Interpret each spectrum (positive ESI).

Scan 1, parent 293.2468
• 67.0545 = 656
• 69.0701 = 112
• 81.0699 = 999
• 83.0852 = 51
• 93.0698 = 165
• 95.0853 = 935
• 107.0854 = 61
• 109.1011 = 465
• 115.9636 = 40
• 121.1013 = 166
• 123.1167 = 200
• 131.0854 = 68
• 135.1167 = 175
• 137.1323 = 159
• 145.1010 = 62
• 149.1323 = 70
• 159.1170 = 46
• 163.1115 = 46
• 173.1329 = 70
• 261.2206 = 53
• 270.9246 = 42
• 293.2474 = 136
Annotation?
Tentatively the lipid FA 18:3 methyl ester (C19H32O2, [M+H]+). Elutes at 9.7 min.
Annotated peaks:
- 293.2474 precursor
- 261.2206 C18H29O+ (CH4O lost)
- 163.1115 C11H15O+ (C8H18O lost)
- 159.1170 C12H15+ (C7H18O2 lost)
- 149.1323 C11H17+ (C8H16O2 lost)
- 145.1010 C11H13+ (C8H20O2 lost)
- 137.1323 C10H17+ (C9H16O2 lost)
- 135.1167 C10H15+ (C9H18O2 lost)
- 131.0854 C10H11+ (C9H22O2 lost)
- 123.1167 C9H15+ (C10H18O2 lost)
- 121.1013 C9H13+ (C10H20O2 lost)
- 109.1011 C8H13+ (C11H20O2 lost)
- 107.0854 C8H11+ (C11H22O2 lost)
- 95.0853 C7H11+ (C12H22O2 lost)
- 93.0698 C7H9+
- 83.0852 C6H11+
- 81.0699 C6H9+
- 69.0701 C5H9+
- 67.0545 C5H7+

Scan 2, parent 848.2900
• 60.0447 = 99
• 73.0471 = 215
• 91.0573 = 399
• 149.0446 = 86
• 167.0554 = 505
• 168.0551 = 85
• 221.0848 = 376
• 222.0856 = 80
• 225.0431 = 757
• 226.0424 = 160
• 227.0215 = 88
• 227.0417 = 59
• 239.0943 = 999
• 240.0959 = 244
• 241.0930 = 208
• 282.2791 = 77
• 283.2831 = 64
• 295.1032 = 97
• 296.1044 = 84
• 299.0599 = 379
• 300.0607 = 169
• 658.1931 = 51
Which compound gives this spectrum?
Reads as siloxane background ion. Elutes at 10.3 min.

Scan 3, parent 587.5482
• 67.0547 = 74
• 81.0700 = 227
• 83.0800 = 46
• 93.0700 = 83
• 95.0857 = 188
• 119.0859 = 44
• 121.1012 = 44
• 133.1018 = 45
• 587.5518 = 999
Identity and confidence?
By mass alone: 133.1018 C10H13+, 121.1012 C9H13+, 119.0859 C9H11+, 95.0857 C7H11+, 93.0700 C7H9+, 81.0700 C6H9+, 67.0547 C5H7+. Candidate ion formulas, none certain: C38H71N2O2+ 0.44. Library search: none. Elutes at 10.2 min.

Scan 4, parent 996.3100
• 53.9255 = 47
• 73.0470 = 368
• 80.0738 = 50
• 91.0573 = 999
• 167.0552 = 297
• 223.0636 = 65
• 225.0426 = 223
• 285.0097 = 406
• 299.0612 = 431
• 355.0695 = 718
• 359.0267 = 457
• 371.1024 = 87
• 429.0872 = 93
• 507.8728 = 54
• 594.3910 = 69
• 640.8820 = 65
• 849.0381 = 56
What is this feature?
Reads as siloxane background ion. Elutes at 9.6 min.

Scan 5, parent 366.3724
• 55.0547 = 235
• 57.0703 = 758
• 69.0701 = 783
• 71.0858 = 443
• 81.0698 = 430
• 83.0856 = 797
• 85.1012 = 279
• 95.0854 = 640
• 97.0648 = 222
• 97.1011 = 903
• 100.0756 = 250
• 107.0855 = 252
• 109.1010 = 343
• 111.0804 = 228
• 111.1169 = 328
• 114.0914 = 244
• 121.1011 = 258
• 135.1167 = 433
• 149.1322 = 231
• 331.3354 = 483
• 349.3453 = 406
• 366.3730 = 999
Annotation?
Likely formula C24H47NO ([M+H]+, ion C24H48NO+). Class: Fatty Acyls. Elutes at 9.6 min.
Annotated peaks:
- 366.3730 precursor
- 349.3453 C24H45O+ (NH3 lost)
- 331.3354 C24H43+ (H2O + NH3 lost)
- 149.1322 C11H17+
- 135.1167 C10H15+
- 121.1011 C9H13+
- 114.0914 C6H12NO+
- 111.1169 C8H15+
- 111.0804 C7H11O+
- 109.1010 C8H13+
- 107.0855 C8H11+
- 100.0756 C5H10NO+
- 97.1011 C7H13+
- 97.0648 C6H9O+
- 95.0854 C7H11+
- 85.1012 C6H13+
- 83.0856 C6H11+
- 81.0698 C6H9+
- 71.0858 C5H11+
- 69.0701 C5H9+
- 57.0703 C4H9+
- 55.0547 C4H7+

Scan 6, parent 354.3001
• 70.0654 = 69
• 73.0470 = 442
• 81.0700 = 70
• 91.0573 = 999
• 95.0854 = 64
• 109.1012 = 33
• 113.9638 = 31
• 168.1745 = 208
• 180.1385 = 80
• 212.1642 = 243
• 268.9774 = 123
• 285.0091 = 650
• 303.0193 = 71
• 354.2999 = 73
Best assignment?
By mass alone: 168.1745 C11H22N+, 95.0854 C7H11+, 81.0700 C6H9+, 70.0654 C4H8N+. Formula: undetermined. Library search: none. Elutes at 9.3 min.

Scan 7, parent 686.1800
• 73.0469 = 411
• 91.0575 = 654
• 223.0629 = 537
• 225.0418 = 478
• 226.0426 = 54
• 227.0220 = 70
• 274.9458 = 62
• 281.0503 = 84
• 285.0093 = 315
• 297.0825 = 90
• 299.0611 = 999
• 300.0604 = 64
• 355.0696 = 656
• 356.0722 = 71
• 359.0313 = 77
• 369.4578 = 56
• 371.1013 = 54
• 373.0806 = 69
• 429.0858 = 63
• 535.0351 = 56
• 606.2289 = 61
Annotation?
Reads as siloxane background ion. Elutes at 9.7 min.

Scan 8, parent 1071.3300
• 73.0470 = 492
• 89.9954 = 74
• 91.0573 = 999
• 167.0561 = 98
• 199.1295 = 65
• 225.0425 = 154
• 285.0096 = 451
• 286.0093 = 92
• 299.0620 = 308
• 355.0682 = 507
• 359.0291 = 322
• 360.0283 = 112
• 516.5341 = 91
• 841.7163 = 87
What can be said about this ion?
Reads as siloxane background ion. Elutes at 10.5 min.

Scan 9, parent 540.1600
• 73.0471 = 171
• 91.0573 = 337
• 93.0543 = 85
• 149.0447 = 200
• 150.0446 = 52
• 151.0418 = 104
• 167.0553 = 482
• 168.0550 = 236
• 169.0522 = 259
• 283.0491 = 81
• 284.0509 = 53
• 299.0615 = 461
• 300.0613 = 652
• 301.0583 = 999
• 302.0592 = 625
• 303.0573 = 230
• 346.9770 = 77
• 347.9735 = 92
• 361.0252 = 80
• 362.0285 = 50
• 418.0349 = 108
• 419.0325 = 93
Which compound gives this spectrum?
By mass alone: 168.0550 C10H6N3+, 93.0543 C3H9O3+. Formula: undetermined. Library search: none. Elutes at 10.0 min.

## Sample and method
Sample origin: Mus musculus
Mass spectrometer: Q Exactive
This injection: extract: methanol-water (1:1); strain: C57BL/6N; latitude and longitude as deposited: 42.06 N, 87.67 W; time: necropsy; treatment: BBS (control); method: C18 reverse phase, positive mode, Q Exactive; sleep: sleep deprivation; material: stool
Data set: ONR Primary - Stool
